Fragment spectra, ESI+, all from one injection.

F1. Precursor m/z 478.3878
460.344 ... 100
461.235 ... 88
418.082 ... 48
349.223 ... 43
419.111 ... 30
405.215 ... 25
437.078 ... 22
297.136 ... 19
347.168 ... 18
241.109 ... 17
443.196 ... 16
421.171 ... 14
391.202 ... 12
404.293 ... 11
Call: Ion formula probably C29H52NO4+. Some main peaks are unassigned, so the spectrum may be mixed. Elutes at 1655 s.

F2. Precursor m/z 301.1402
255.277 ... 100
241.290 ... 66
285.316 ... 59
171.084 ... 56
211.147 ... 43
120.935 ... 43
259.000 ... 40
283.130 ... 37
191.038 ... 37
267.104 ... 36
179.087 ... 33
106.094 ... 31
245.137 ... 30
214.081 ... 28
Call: The ion is C16H22NaO4+. This ion alone may not settle the call. Elutes at 1658 s.

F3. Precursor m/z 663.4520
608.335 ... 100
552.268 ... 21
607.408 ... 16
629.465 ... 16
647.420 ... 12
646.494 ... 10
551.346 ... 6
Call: The ion is C42H64O4P+. This scan alone may not settle the call. Some main peaks are unassigned, so the spectrum may be mixed. Elutes at 1664 s.

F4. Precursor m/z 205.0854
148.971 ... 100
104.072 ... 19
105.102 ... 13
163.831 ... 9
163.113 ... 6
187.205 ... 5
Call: The ion is C12H13O3+. This scan alone may not settle the call. Some main peaks are unassigned, so the spectrum may be mixed. Elutes at 1671 s.

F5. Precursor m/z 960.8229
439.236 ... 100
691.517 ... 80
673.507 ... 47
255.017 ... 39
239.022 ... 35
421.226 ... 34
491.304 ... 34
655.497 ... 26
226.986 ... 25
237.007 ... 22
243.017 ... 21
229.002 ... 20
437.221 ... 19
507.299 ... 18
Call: Unassigned. Elutes at 1692 s.

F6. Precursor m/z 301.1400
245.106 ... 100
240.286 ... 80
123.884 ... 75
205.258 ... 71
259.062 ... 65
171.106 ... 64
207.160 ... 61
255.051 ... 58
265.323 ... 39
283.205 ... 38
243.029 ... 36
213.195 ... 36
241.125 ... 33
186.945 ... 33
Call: Ion formula probably C16H22NaO4+. This scan alone may not settle the call. Some main peaks are unassigned, so the spectrum may be mixed. Elutes at 1697 s.

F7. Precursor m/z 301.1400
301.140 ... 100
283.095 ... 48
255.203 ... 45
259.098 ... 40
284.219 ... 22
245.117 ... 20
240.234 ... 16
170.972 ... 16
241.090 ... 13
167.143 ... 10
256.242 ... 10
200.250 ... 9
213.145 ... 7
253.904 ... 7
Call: Ion formula probably C16H22NaO4+. This scan alone may not settle the call. Elutes at 1724 s.

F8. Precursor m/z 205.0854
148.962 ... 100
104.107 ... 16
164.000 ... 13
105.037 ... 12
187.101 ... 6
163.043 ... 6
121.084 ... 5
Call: Ion formula probably C12H13O3+. This scan alone may not settle the call. Some main peaks are unassigned, so the spectrum may be mixed. Elutes at 1724 s.

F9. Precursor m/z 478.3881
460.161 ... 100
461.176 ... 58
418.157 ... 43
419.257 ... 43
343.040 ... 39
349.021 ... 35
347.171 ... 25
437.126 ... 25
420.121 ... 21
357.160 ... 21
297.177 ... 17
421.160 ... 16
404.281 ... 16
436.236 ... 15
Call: Ion formula probably C29H52NO4+. Some main peaks are unassigned, so the spectrum may be mixed. Elutes at 1734 s.

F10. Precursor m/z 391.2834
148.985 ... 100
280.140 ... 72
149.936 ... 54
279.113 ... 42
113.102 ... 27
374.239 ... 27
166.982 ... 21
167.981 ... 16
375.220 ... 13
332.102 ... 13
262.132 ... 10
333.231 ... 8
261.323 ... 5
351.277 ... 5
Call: Ion formula probably C24H39O4+. This scan alone may not settle the call. Some main peaks are unassigned, so the spectrum may be mixed. Elutes at 1735 s.

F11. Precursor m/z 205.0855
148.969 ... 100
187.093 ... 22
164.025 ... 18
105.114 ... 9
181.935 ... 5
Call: Ion formula probably C12H13O3+. This scan alone may not settle the call. Some main peaks are unassigned, so the spectrum may be mixed. Elutes at 1751 s.

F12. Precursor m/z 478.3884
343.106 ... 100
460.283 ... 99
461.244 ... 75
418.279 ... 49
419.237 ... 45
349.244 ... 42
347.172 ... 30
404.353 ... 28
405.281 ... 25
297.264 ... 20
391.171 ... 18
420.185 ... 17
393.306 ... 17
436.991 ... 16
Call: Ion formula probably C29H52NO4+. Some main peaks are unassigned, so the spectrum may be mixed. Elutes at 1756 s.

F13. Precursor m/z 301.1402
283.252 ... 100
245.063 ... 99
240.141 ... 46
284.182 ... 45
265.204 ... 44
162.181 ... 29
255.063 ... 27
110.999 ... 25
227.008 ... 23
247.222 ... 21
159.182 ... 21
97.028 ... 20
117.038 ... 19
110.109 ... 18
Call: Ion formula probably C16H22NaO4+. This scan alone may not settle the call. Elutes at 1764 s.

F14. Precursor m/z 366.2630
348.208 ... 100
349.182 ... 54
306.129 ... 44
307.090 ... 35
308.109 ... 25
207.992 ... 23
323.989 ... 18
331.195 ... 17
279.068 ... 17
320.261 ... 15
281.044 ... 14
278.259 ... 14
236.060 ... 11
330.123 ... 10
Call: Ion formula probably C21H36NO4+. This scan alone may not settle the call. Some main peaks are unassigned, so the spectrum may be mixed. Elutes at 1775 s.

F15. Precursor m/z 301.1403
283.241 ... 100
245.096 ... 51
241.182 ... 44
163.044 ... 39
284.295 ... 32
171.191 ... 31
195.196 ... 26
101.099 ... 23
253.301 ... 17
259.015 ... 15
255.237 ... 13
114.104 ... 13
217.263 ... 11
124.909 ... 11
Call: Ion formula probably C16H22NaO4+. This scan alone may not settle the call. Elutes at 1790 s.

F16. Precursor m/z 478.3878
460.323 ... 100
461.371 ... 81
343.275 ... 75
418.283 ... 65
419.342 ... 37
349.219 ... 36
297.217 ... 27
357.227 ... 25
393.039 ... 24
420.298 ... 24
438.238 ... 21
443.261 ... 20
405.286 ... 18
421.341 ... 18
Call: Ion formula probably C29H52NO4+. Some main peaks are unassigned, so the spectrum may be mixed. Elutes at 1797 s.

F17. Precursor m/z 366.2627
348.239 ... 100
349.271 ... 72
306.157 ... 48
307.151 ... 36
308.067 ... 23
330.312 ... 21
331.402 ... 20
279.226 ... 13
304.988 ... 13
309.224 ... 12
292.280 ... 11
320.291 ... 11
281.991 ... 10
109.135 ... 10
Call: Ion formula probably C21H36NO4+. This scan alone may not settle the call. Some main peaks are unassigned, so the spectrum may be mixed. Elutes at 1801 s.

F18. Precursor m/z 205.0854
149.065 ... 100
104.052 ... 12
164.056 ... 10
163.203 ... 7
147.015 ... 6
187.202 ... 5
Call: Ion formula probably C12H13O3+. This scan alone may not settle the call. Some main peaks are unassigned, so the spectrum may be mixed. Elutes at 1803 s.

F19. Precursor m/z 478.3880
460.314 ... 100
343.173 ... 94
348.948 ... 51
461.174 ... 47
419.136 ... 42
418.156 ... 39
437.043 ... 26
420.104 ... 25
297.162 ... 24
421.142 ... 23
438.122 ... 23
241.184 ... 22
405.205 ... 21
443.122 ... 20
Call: Ion formula probably C29H52NO4+. Some main peaks are unassigned, so the spectrum may be mixed. Elutes at 1821 s.

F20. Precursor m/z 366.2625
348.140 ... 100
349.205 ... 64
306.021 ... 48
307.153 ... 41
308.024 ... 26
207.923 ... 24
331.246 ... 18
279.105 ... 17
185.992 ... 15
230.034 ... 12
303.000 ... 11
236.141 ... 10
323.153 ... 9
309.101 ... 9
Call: Ion formula probably C21H36NO4+. This scan alone may not settle the call. Some main peaks are unassigned, so the spectrum may be mixed. Elutes at 1827 s.

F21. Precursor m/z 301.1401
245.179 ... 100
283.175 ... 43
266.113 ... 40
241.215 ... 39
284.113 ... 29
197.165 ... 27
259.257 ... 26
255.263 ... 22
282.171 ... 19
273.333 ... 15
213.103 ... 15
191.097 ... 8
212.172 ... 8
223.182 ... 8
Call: Ion formula probably C16H22NaO4+. This scan alone may not settle the call. Some main peaks are unassigned, so the spectrum may be mixed. Elutes at 1829 s.

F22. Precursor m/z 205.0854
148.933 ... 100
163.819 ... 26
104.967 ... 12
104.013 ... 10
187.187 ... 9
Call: Ion formula probably C12H13O3+. This scan alone may not settle the call. Some main peaks are unassigned, so the spectrum may be mixed. Elutes at 1842 s.

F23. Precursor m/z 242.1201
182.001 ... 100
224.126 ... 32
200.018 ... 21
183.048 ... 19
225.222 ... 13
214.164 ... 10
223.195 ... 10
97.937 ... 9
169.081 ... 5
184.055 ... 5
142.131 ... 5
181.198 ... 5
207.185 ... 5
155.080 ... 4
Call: Ion formula probably C12H20NO2S+. This scan alone may not settle the call. Some main peaks are unassigned, so the spectrum may be mixed. Elutes at 1844 s.

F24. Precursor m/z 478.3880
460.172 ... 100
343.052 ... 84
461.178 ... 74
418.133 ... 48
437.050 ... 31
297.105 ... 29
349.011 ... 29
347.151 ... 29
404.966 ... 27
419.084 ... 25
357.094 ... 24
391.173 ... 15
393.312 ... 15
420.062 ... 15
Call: Ion formula probably C29H52NO4+. This scan alone may not settle the call. Some main peaks are unassigned, so the spectrum may be mixed. Elutes at 1850 s.

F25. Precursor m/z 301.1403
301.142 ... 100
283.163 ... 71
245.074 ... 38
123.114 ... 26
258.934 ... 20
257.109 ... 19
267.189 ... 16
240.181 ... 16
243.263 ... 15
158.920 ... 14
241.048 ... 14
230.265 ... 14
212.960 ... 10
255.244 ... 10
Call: Ion formula probably C16H22NaO4+. This scan alone may not settle the call. Some main peaks are unassigned, so the spectrum may be mixed. Elutes at 1854 s.

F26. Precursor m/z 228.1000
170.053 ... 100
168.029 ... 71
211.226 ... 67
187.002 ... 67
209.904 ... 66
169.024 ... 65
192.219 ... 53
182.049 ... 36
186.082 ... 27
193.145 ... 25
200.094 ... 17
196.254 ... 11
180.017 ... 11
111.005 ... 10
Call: Not annotated. Elutes at 1858 s.

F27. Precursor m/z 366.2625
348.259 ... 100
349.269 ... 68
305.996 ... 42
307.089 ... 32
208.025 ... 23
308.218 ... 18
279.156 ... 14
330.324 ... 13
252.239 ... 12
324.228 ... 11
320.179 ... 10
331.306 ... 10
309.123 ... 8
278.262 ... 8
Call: Ion formula probably C21H36NO4+. Some main peaks are unassigned, so the spectrum may be mixed. Elutes at 1866 s.

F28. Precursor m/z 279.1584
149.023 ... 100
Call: C16H23O4+; most likely C16H22O4 as [M+H]+. No structure assigned. Class: Benzene and substituted derivatives. (p = 0.84). Elutes at 1866 s.
Peaks:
  149.023: C8H5O3+
Possible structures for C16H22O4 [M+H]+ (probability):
  Dibutyl phthalate, CCCCOC(=O)c1ccccc1C(=O)OCCCC 0.26
  Octyl hydrogen phthalate, CCCCCCCCOC(=O)c1ccccc1C(=O)O 0.06
  Diisobutyl phthalate, CC(C)COC(=O)c1ccccc1C(=O)OCC(C)C 0.06
  something else 0.62

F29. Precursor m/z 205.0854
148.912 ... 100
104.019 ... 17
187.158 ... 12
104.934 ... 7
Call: Ion formula probably C12H13O3+. This scan alone may not settle the call. Some main peaks are unassigned, so the spectrum may be mixed. Elutes at 1868 s.

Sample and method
Instrument: LTQ Velos ETD
Method: LC-MS/MS lipidomics, positive mode
Run type: blank
Project: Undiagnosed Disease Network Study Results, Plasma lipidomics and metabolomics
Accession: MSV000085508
